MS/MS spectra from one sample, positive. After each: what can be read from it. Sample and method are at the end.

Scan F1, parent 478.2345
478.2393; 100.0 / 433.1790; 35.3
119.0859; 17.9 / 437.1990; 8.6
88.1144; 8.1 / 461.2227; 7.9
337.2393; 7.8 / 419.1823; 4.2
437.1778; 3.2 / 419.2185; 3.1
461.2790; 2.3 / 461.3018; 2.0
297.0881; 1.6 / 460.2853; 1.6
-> Precursor loses C2H7N to 433.1790. By mass alone: 119.0859 C9H11+. Formula candidates: C25H37NO6P+, score 0.13. It comes off at 1.0 min.

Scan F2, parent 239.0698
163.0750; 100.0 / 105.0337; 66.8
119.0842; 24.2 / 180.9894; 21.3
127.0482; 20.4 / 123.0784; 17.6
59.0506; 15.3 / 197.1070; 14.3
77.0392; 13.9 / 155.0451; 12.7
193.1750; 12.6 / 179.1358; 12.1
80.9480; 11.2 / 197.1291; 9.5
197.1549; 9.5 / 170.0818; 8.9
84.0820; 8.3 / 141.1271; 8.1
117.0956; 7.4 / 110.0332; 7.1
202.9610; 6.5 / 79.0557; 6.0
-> Tentative composition C15H11O3+. It comes off at 1.1 min.

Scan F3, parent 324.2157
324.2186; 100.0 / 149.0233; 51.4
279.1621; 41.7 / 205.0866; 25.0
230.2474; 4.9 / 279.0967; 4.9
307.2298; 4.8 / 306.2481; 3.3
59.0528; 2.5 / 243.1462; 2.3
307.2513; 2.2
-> The ion is C18H30NO4+. This scan alone may not settle the call. It comes off at 1.1 min.

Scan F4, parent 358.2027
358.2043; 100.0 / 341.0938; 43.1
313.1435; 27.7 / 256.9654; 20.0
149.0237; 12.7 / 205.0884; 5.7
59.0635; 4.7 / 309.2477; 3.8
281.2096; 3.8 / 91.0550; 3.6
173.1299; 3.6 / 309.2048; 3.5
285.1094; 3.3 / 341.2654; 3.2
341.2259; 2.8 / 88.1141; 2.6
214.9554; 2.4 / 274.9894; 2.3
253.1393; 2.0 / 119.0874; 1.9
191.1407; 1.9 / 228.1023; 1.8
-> Precursor loses C2H7N to 313.1435. By mass alone: 91.0550 C7H7+. It comes off at 1.1 min.

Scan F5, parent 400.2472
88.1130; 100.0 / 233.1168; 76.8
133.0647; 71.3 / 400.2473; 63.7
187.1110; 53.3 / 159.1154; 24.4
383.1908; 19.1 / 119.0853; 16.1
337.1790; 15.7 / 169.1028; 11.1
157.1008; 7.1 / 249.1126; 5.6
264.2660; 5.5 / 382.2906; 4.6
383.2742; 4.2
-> Tentative composition C22H35NNaO4+. Another ion of the same compound would help confirm this. It comes off at 1.1 min.
Assigned peaks: 88.1130 = C5H14N+; 119.0853 = C9H11+; 133.0647 = C9H9O+; 157.1008 = C12H13+; 249.1126 = C14H17O4+; 400.2473 = C22H35NNaO4+ precursor

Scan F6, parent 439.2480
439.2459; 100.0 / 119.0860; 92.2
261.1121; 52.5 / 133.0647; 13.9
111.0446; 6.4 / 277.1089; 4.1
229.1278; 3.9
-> Tentative composition C27H35O5+. It comes off at 1.1 min.
Assigned peaks: 111.0446 = C6H7O2+; 119.0860 = C9H11+; 133.0647 = C9H9O+; 261.1121 = C15H17O4+; 277.1089 = C15H17O5+; 439.2459 = C27H35O5+ precursor

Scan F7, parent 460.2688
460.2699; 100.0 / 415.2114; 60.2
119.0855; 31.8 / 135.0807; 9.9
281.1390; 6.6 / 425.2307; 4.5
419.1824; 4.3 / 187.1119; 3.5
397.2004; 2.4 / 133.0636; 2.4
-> Tentative composition C26H38NO6+. It comes off at 1.1 min.
Assigned peaks: 119.0855 = C9H11+; 133.0636 = C9H9O+; 135.0807 = C9H11O+; 187.1119 = C13H15O+; 281.1390 = C15H21O5+; 397.2004 = C24H29O5+; 415.2114 = C24H31O6+; 425.2307 = C26H33O5+; 460.2699 = C26H38NO6+ precursor

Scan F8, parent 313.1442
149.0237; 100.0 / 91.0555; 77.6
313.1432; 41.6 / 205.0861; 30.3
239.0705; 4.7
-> [M+H]+ of C19H20O4; probably Benzyl butyl phthalate, CCCCOC(=O)c1ccccc1C(=O)OCc1ccccc1 or a near isomer. Class: Benzene and substituted derivatives. It comes off at 1.1 min.
Assigned peaks: 91.0555 = C7H7+; 149.0237 = C8H5O3+; 205.0861 = C12H13O3+; 239.0705 = C15H11O3+; 313.1432 = C19H21O4+ precursor
Possible structures for C19H20O4 [M+H]+ (probability): 72% Benzyl butyl phthalate, CCCCOC(=O)c1ccccc1C(=O)OCc1ccccc1; 28% not listed

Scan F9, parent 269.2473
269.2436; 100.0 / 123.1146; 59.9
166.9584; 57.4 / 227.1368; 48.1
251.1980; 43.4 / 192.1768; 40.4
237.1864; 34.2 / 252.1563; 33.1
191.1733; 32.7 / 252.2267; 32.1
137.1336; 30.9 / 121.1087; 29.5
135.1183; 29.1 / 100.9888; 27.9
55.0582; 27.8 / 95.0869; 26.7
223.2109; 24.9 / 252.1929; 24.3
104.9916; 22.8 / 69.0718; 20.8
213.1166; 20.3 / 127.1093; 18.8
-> Tentative composition C17H33O2+. It comes off at 1.1 min.

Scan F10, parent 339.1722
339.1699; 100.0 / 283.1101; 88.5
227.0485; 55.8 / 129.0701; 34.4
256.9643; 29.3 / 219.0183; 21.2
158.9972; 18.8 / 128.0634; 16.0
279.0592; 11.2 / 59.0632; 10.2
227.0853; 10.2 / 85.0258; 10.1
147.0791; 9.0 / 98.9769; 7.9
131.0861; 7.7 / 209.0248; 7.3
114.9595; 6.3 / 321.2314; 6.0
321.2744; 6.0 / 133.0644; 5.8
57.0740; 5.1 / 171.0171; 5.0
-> Tentative composition C20H23N2O3+. It comes off at 1.1 min.
Assigned peaks: 129.0701 = C10H9+; 131.0861 = C10H11+; 133.0644 = C9H9O+; 147.0791 = C10H11O+; 227.0853 = C18H11+; 283.1101 = C16H15N2O3+; 339.1699 = C20H23N2O3+ precursor

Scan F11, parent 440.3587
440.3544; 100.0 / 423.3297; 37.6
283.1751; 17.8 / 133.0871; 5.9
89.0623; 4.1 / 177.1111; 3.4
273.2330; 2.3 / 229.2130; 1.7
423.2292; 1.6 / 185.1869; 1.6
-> Likely formula C22H46O7 ([M+NH4]+, ion C22H50NO7+). Class: Organooxygen compounds. This scan alone may not settle the call. It comes off at 1.2 min.
Assigned peaks: 133.0871 = C6H13O3+; 177.1111 = C8H17O4+; 283.1751 = C12H27O7+; 423.3297 = C22H47O7+; 440.3544 = C22H50NO7+ precursor
Possible structures for C22H46O7 [M+NH4]+ (probability): 39% CCCCCCCCCCOCCOCCOCCOCCOCCOCCO; 4% CC(C)CCCCCCCOCCOCCOCCOCCOCCOCCO; 3% CCC(C)CCCCCCOCCOCCOCCOCCOCCOCCO (in silico); 54% not listed

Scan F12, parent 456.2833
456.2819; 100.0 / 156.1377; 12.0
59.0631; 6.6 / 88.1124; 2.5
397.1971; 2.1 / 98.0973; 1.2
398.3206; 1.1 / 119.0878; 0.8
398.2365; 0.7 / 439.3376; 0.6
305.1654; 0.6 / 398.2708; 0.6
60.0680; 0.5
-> By mass alone: 98.0973 C6H12N+, 88.1124 C5H14N+. It comes off at 1.2 min.

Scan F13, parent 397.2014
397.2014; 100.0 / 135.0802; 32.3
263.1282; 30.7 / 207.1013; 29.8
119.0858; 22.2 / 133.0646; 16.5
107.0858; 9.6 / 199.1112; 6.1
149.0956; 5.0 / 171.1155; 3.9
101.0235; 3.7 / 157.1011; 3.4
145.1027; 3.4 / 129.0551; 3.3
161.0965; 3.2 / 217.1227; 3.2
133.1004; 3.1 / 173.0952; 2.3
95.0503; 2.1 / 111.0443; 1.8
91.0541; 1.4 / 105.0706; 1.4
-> Tentative composition C24H29O5+. It comes off at 1.2 min.
Assigned peaks: 91.0541 = C7H7+; 95.0503 = C6H7O+; 101.0235 = C4H5O3+; 105.0706 = C8H9+; 107.0858 = C8H11+; 111.0443 = C6H7O2+; 119.0858 = C9H11+; 129.0551 = C6H9O3+; 133.0646 = C9H9O+; 133.1004 = C10H13+; 135.0802 = C9H11O+; 149.0956 = C10H13O+; 157.1011 = C12H13+; 161.0965 = C11H13O+; 171.1155 = C13H15+; 173.0952 = C12H13O+; 199.1112 = C14H15O+; 207.1013 = C12H15O3+; 217.1227 = C14H17O2+; 263.1282 = C15H19O4+; 397.2014 = C24H29O5+ precursor
Possible structures for C24H30O6 [M+H-H2O]+ (probability): 10% Dimethyldibenzylidene sorbitol, Cc1ccc(C2OC3COC(c4ccc(C)c(C)c4)OC3C(C(O)CO)O2)cc1C; 3% Cc1cc(C)cc(C2OC3COC(c4cc(C)cc(C)c4)OC3C(C(O)CO)O2)c1; 87% not listed

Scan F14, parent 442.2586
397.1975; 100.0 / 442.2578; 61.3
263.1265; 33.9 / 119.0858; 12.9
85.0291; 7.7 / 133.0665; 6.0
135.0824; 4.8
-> Tentative composition C26H36NO5+. Another ion of the same compound would help confirm this. It comes off at 1.2 min.

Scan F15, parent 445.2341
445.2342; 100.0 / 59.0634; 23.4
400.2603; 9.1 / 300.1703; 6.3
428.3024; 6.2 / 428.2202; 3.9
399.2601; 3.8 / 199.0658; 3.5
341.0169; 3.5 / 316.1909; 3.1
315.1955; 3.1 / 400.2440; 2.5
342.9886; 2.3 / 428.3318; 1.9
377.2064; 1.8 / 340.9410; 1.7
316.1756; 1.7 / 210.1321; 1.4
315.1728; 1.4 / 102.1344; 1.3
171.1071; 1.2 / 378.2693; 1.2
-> Precursor loses C5H7NO3 to 316.1909. It comes off at 1.2 min.

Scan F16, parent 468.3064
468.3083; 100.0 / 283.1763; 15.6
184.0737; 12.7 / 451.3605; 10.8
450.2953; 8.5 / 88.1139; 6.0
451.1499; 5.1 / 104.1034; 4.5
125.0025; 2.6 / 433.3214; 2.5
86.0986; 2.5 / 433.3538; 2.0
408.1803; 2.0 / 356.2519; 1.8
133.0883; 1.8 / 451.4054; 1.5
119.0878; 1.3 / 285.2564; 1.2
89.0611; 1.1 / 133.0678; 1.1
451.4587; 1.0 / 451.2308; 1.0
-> The ion is C22H47NO7P+. This scan alone may not settle the call. It comes off at 1.2 min.

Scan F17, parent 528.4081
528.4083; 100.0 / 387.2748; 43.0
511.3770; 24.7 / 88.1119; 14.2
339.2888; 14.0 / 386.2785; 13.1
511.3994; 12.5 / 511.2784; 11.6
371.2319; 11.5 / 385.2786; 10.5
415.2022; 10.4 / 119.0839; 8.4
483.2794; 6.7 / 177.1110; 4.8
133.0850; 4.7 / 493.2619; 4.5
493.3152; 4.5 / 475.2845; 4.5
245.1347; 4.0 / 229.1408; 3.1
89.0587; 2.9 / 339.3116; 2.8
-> The ion is C26H58NO9+. This scan alone may not settle the call. It comes off at 1.2 min.

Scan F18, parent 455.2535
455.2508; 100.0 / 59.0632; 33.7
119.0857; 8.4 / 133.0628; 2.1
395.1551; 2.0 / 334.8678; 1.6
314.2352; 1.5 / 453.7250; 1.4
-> Tentative composition C26H35N2O5+. Another ion of the same compound would help confirm this. It comes off at 1.2 min.

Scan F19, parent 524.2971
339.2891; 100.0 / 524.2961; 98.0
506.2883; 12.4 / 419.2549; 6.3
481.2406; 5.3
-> Tentatively the lipid LPS 18:1 (C24H46NO9P, [M+H]+). It comes off at 1.3 min.
Assigned peaks: 339.2891 = C21H39O3+; 419.2549 = C21H40O6P+; 506.2883 = C24H45NO8P+; 524.2961 = C24H47NO9P+ precursor

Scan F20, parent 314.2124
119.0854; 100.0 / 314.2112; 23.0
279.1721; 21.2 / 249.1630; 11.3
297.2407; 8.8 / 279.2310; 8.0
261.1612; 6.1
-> Tentative composition C20H28NO2+. This scan alone may not settle the call. It comes off at 1.3 min.
Assigned peaks: 119.0854 = C9H11+; 249.1630 = C19H21+; 279.1721 = C20H23O+; 314.2112 = C20H28NO2+ precursor

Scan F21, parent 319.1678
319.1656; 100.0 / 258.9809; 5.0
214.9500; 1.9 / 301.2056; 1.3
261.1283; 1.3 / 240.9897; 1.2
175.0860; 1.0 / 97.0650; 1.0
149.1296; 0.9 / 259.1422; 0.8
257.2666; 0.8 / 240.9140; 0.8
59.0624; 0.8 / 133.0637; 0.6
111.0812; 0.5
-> Tentative composition C20H24NaO2+. Another ion of the same compound would help confirm this. It comes off at 1.3 min.

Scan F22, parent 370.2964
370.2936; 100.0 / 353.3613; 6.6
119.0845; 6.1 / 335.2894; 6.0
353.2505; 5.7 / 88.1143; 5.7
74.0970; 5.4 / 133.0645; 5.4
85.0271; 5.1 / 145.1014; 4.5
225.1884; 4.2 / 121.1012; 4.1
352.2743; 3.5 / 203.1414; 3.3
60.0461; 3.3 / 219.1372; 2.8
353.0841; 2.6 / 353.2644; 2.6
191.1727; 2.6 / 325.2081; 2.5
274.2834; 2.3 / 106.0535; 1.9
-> Tentative composition C21H40NO4+. This scan alone may not settle the call. It comes off at 1.3 min.

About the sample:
Organism: Mus musculus
Study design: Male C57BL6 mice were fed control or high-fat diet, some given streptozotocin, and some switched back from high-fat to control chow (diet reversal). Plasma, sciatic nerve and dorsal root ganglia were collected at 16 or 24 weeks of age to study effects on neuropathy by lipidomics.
Material: sciatic nerve
Time: 24 weeks of age
Strain: C57BL/6
Treatment: control diet
Data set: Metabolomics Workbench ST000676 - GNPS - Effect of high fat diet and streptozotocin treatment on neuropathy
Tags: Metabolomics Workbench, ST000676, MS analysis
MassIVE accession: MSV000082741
